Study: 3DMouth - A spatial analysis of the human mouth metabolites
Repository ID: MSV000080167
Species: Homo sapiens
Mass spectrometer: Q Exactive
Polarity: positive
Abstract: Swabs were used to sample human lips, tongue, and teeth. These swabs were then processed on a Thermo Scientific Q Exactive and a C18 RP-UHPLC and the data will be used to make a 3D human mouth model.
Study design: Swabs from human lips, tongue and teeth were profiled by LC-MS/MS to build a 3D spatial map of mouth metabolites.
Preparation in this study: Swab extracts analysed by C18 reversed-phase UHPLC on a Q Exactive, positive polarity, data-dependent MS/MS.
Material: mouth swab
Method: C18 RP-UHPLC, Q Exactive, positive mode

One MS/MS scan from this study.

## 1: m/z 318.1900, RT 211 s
89.0238 <64>[C3H5O3+] 111.0443 <215>[C6H7O2+] 121.1013 <62>[C9H13+]
149.0960 <420>[C10H13O+] 151.1117 <69>[C10H15O+] 155.0701 <136>
173.0807 <293>[C8H13O4+] 177.0909 <111> 195.1013 <106>
239.1274 <91>[C13H19O4+ (loss of C2H9NO2)] 283.1536 <163>[C15H23O5+ (loss of H2O + NH3)] 301.1642 <999>[C15H25O6+ (loss of NH3)]
302.1677 <205> 318.1862 <74>
Call: Ion formula probably C15H28NO6+. Estimated probability 0.54.
